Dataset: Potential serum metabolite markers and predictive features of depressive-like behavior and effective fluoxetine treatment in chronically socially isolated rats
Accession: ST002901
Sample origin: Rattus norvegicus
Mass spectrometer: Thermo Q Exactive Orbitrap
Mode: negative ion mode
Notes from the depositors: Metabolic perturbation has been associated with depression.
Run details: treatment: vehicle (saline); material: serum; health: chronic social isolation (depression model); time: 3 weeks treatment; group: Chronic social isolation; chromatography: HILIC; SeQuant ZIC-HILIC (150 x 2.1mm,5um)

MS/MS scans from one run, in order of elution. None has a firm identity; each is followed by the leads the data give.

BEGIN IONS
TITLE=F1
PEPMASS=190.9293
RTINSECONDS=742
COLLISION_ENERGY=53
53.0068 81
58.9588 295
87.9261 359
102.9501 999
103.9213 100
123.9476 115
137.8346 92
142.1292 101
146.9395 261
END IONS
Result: Reads as inorganic or metal-containing ion.

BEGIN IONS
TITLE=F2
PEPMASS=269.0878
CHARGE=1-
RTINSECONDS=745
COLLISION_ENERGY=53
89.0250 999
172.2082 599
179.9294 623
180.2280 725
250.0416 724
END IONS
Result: Ion formula probably C9H17O9-. This scan alone may not settle the call. Some main peaks are unassigned, so the spectrum may be mixed.

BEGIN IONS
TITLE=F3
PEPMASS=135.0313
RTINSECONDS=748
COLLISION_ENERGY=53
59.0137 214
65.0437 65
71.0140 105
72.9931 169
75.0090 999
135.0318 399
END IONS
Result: Not annotated.

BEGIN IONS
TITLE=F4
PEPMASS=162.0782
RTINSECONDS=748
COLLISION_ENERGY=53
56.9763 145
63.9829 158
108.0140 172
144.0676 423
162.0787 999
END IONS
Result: Ion formula probably C7H8N5-.

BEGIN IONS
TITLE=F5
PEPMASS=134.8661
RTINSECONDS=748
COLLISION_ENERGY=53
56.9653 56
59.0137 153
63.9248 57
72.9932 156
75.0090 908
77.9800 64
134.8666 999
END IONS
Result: No annotation. The spectrum may be mixed.

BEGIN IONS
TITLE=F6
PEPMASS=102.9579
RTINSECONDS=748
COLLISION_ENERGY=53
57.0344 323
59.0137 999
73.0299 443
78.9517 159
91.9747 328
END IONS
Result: Unknown. The spectrum may be mixed.

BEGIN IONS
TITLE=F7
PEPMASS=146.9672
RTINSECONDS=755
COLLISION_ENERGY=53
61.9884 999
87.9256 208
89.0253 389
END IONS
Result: Reads as inorganic or metal-containing ion. This scan alone may not settle the call. The spectrum may be mixed.

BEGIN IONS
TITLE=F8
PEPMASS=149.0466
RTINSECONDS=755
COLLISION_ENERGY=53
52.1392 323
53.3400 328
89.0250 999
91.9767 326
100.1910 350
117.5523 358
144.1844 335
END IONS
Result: Ion formula probably C6H5N4O-. Some main peaks are unassigned, so the spectrum may be mixed.

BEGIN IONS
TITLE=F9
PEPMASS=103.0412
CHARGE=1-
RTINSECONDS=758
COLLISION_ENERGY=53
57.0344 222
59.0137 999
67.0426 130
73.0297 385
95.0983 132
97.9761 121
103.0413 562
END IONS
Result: No confident match or formula.

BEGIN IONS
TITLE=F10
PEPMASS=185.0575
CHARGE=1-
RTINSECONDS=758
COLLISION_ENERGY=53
55.0162 82
63.9125 105
74.0248 87 C2H4NO2- (loss of C5H5NO2)
82.0301 475 C4H4NO- (loss of C3H5NO3)
85.0414 293 C3H5N2O- (loss of C4H4O3)
91.9718 92
102.9489 95
111.0583 134
141.0681 999 C6H9N2O2- (loss of CO2)
165.8658 94
185.0573 675 C7H9N2O4- (precursor)
END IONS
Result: C7H9N2O4-; most likely C7H10N2O4 as [M-H]-. No structure assigned.
Ranked candidates for C7H10N2O4 [M-H]-: aspartyl-alanyl-diketopiperazine, CC1NC(=O)C(CC(=O)O)NC1=O: 0.07; O=C(O)CCC1NC(=O)CNC1=O: 0.03; other: 0.90

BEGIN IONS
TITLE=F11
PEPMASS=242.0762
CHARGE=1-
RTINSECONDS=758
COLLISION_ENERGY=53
60.7850 71
71.5628 84
131.0837 999 C5H11N2O2- (loss of C2H2NNaO3)
164.8094 77
183.6511 79
END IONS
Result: Ion formula probably C7H13N3NaO5-. Another ion of the same compound would help confirm this.

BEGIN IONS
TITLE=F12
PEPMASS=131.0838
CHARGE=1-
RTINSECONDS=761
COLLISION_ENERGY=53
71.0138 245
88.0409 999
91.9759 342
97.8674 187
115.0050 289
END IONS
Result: Unknown.

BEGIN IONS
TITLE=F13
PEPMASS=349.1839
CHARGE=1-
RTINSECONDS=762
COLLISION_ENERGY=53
75.9208 65
81.8909 55
122.8413 64
131.0839 999 C5H11N2O2-
174.0896 311 C6H12N3O3- (loss of C6H13N3O3)
209.8847 76
279.7430 79
287.0344 70
END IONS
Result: Composition C12H25N6O6-; not identified further. This scan alone may not settle the call.

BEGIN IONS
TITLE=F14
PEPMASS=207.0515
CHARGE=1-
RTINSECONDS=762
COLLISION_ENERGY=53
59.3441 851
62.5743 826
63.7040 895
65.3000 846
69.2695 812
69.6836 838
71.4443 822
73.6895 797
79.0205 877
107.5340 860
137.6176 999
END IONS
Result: Ion formula probably C7H11O7-. This scan alone may not settle the call. Some main peaks are unassigned, so the spectrum may be mixed.

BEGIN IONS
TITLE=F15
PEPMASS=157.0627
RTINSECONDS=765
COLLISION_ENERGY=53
54.9200 353
56.9673 319
83.0619 509 C4H7N2- (loss of C2H2O3)
89.0252 999 C3H5O3- (loss of C3H4N2)
107.1171 392
114.0572 882 C5H8NO2- (loss of HNCO)
157.0628 501 C6H9N2O3- (precursor)
END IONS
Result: Ion formula probably C6H9N2O3-.

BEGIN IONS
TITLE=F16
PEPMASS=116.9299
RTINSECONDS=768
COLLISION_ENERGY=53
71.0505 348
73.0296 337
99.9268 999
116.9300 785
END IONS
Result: Reads as inorganic or metal-containing ion. This scan alone may not settle the call. The spectrum may be mixed.

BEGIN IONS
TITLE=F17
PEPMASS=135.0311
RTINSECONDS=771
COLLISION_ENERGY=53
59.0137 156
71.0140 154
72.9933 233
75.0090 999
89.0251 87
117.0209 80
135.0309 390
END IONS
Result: Unassigned.

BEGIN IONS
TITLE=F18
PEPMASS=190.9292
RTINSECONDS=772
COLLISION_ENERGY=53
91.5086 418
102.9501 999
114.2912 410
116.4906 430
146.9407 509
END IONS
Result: Reads as inorganic or metal-containing ion. This scan alone may not settle the call.

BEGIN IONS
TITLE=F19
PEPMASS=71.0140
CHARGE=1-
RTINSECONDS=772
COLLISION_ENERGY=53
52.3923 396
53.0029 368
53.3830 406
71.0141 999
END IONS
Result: Ion formula probably C3H3O2-. Another ion of the same compound would help confirm this.

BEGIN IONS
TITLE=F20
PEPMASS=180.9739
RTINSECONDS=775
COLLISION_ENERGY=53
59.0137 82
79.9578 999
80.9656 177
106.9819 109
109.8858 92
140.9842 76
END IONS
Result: Reads as inorganic or metal-containing ion. The spectrum may be mixed.

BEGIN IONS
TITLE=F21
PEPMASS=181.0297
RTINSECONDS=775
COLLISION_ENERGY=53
50.9371 52
73.0098 63
79.9578 999
80.9659 73 HO3S- (loss of C4H8N2O)
106.9818 131 C2H3O3S- (loss of C2H6N2O)
181.0300 471 C4H9N2O4S- (precursor)
END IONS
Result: Tentatively NC(=O)CNCCS(=O)(=O)O or a related isomer (C4H10N2O4S, [M-H]-). The spectrum may be mixed.
Ranked candidates for C4H10N2O4S [M-H]-: NC(=O)CNCCS(=O)(=O)O: 0.41; 2-[(2-aminoacetyl)amino]ethanesulfonic acid, NCC(=O)NCCS(=O)(=O)O: 0.04; other: 0.55

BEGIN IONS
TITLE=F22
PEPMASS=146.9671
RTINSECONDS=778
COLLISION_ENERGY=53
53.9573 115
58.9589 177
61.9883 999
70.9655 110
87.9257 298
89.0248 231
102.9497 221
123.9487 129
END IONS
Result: Reads as inorganic or metal-containing ion. This scan alone may not settle the call. The spectrum may be mixed.

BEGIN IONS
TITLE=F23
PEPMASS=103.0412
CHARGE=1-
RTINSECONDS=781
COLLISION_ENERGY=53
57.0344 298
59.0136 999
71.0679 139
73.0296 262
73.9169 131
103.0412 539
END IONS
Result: No annotation.

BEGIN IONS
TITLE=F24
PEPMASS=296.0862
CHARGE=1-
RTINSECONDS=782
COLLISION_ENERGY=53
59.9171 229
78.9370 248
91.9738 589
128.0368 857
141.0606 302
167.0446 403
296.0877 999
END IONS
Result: Ion formula probably C10H15N3NaO6-. Another ion of the same compound would help confirm this.

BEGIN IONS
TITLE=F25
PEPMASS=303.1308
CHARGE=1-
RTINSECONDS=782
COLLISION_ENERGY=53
108.1059 240
125.9129 204
128.0367 571 C5H6NO3- (loss of C6H13N3O3)
131.0840 999 C5H11N2O2- (loss of C6H8N2O4)
303.1344 278 C11H19N4O6- (precursor)
END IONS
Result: C11H19N4O6-; most likely C11H20N4O6 as [M-H]-. No structure assigned. This scan alone may not settle the call.
Ranked candidates for C11H20N4O6 [M-H]-: gamma-glutamylcitrulline, NC(=O)NCCCC(NC(=O)CCC(N)C(=O)O)C(=O)O: 0.34; nopaline, N=C(NCCCC(N)C(=O)O)NC(CCC(=O)O)C(=O)O: 0.06; other: 0.60

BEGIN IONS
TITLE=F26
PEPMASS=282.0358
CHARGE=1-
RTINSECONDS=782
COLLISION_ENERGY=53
78.9593 999 O3P-
91.9754 196
140.0132 286 C2H7NO4P- (loss of C4H7NaO4)
149.0235 108
150.0051 106
214.0493 315 C5H13NO6P- (loss of CHNaO2)
237.1992 111
END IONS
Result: [M-H+HCOONa]- of C5H14NO6P; best candidate, uncertain: glycerol-3-phosphoethanolamine, NCCOP(=O)(O)OCC(O)CO. Another ion of the same compound would help confirm this.

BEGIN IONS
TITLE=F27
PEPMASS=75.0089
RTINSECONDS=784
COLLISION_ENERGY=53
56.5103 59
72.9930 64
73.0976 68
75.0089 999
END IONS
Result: C2H3O3-; most likely C2H4O3 as [M-H]-. No structure assigned.

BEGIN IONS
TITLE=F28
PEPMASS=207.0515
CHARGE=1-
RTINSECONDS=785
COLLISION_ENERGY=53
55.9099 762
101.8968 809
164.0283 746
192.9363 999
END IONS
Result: Ion formula probably C7H11O7-. This scan alone may not settle the call. Some main peaks are unassigned, so the spectrum may be mixed.

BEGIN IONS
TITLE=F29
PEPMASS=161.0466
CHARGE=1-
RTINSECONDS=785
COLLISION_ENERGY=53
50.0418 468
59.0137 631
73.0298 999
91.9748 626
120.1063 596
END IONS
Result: Ion formula probably C7H5N4O-. Another ion of the same compound would help confirm this. Some main peaks are unassigned, so the spectrum may be mixed.
